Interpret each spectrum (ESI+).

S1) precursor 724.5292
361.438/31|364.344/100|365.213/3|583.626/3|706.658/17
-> Composition C41H75NO7P+; not identified further. This scan alone may not settle the call. Some main peaks are unassigned, so the spectrum may be mixed. Elutes at 55.2 min.

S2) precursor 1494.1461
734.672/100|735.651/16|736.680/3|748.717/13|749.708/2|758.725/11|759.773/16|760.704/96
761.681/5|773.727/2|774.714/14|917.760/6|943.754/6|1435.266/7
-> Tentative composition C80H164N2NaO16P2+. Another ion of the same compound would help confirm this. Some main peaks are unassigned, so the spectrum may be mixed. Elutes at 55.3 min.

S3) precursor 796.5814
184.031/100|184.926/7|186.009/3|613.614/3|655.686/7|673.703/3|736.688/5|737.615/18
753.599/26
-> Ion C45H83NO8P+, likely [M+H]+ of C45H82NO8P; structure open. This scan alone may not settle the call. Estimated probability 0.81. Elutes at 55.3 min.

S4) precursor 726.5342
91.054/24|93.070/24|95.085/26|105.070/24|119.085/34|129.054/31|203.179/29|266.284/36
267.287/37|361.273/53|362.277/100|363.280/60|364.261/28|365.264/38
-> Small ions: 119.085 C9H11+, 105.070 C8H9+, 95.085 C7H11+, 93.070 C7H9+, 91.054 C7H7+. No formula scored well. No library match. Elutes at 55.4 min.

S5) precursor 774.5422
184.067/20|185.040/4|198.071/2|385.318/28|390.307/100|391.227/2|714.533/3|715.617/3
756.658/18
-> Composition C45H77NO7P+; not identified further. This scan alone may not settle the call. Estimated probability 0.97. Elutes at 55.6 min.

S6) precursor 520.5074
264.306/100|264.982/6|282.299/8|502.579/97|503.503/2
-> Composition C34H66NO2+; not identified further. This scan alone may not settle the call. Some main peaks are unassigned, so the spectrum may be mixed. Elutes at 55.6 min.

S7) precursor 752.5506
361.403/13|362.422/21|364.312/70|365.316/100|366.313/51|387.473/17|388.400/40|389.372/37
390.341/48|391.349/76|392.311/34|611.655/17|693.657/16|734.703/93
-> Tentative composition C43H77NO7P+. The selected precursor is its M+2 isotope peak. Estimated probability 0.68. Elutes at 55.8 min.

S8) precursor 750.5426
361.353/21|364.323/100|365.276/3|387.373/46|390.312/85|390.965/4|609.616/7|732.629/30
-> Tentative composition C43H77NO7P+. Estimated probability 0.74. Elutes at 55.8 min.
Annotated peaks: 390.312 C21H45NO3P+

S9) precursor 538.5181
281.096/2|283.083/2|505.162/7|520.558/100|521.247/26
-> Tentative composition C34H68NO3+. Some main peaks are unassigned, so the spectrum may be mixed. Elutes at 55.9 min.

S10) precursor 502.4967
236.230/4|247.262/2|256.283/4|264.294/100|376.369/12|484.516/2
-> Tentative composition C34H64NO+. This scan alone may not settle the call. Some main peaks are unassigned, so the spectrum may be mixed. Elutes at 55.9 min.

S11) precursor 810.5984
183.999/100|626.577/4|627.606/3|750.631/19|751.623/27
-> Tentative composition C46H85NO8P+. Elutes at 56.1 min.

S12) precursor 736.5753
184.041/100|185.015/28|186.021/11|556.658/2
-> Tentative composition C43H78NO8+. This scan alone may not settle the call. Some main peaks are unassigned, so the spectrum may be mixed. Elutes at 56.1 min.

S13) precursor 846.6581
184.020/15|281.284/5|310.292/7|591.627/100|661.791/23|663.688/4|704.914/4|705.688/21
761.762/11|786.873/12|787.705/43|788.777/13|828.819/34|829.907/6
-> Tentative composition C54H88NO6+. This scan alone may not settle the call. Some main peaks are unassigned, so the spectrum may be mixed. Elutes at 56.3 min.

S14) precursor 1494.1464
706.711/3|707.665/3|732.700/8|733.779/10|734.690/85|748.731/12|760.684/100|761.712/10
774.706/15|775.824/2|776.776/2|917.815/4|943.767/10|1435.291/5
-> Tentative composition C80H164N2NaO16P2+. Another ion of the same compound would help confirm this. Some main peaks are unassigned, so the spectrum may be mixed. Elutes at 56.3 min.

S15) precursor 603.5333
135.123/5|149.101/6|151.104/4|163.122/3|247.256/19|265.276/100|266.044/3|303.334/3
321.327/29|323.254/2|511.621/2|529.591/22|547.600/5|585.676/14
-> Composition C39H71O4+; not identified further. This scan alone may not settle the call. Elutes at 56.4 min.

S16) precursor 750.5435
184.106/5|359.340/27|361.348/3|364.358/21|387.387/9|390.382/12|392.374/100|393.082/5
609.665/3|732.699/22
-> Composition C43H77NO7P+; not identified further. This scan alone may not settle the call. Some main peaks are unassigned, so the spectrum may be mixed. Elutes at 56.8 min.

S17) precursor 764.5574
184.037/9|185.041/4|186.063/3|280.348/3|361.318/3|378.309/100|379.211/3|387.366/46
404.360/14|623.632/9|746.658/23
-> Tentative composition C44H79NO7P+. This scan alone may not settle the call. Some main peaks are unassigned, so the spectrum may be mixed. Elutes at 57.2 min.

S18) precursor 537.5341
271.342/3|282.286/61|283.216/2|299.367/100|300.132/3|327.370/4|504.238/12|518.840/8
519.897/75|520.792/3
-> Composition C34H69N2O2+; not identified further. This scan alone may not settle the call. Some main peaks are unassigned, so the spectrum may be mixed. Elutes at 57.2 min.

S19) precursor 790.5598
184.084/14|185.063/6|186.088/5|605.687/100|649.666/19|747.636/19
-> Tentative composition C42H81NO10P+. This scan alone may not settle the call. Some main peaks are unassigned, so the spectrum may be mixed. Elutes at 57.2 min.

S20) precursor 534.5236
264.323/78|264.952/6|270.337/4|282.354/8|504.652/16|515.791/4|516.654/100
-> Composition C35H68NO2+; not identified further. This scan alone may not settle the call. Some main peaks are unassigned, so the spectrum may be mixed. Elutes at 57.3 min.

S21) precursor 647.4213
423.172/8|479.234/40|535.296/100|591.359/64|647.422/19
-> Precursor loses C4H8 to 591.359. Ranked ion formulas (unconfirmed): C30H63O14+, score 0.31. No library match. Elutes at 57.3 min.

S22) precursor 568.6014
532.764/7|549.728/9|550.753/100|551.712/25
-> Composition C37H78NO2+; not identified further. This scan alone may not settle the call. Elutes at 57.4 min.

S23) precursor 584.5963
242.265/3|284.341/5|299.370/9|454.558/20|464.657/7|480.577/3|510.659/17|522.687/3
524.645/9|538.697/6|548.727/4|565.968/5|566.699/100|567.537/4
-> Likely inorganic or metal-containing ion. This scan alone may not settle the call. Estimated probability 0.78. Elutes at 57.4 min.

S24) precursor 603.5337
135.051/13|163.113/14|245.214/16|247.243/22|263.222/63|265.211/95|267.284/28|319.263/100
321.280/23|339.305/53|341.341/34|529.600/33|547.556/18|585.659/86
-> Tentative composition C39H71O4+. Elutes at 57.5 min.

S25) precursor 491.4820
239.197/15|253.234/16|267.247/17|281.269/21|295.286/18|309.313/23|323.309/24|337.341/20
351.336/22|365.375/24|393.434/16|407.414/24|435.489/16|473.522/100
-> Tentative composition C33H63O2+. This scan alone may not settle the call. Some main peaks are unassigned, so the spectrum may be mixed. Elutes at 57.5 min.

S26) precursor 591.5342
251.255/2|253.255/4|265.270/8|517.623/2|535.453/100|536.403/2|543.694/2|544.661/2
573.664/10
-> Composition C38H71O4+; not identified further. This scan alone may not settle the call. Some main peaks are unassigned, so the spectrum may be mixed. Elutes at 57.5 min.

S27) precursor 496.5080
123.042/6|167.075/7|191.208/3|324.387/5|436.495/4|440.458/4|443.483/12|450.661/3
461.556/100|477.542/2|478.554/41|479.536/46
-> Likely inorganic or metal-containing ion. This scan alone may not settle the call. Estimated probability 0.68. Elutes at 57.6 min.

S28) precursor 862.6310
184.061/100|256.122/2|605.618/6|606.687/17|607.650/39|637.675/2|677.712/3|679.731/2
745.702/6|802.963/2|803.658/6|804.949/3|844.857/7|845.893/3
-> Tentative composition C50H89NO8P+. This scan alone may not settle the call. Estimated probability 0.73. Elutes at 57.7 min.
Annotated peaks: 184.061 C8H10NO4+

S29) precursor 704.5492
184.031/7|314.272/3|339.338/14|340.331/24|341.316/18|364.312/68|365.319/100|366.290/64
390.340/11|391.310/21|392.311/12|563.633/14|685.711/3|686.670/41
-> Tentatively the lipid PE O-34:2 (C39H76NO7P, [M+H]+). The selected precursor is its M+2 isotope peak. Estimated probability 0.61. Elutes at 57.7 min.

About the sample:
Species: Homo sapiens
MS platform: LTQ Orbitrap Velos
Treatment: icMERS-CoV infection
Method: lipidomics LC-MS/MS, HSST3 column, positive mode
Material: primary lung fibroblasts
Time: 36 h
Title: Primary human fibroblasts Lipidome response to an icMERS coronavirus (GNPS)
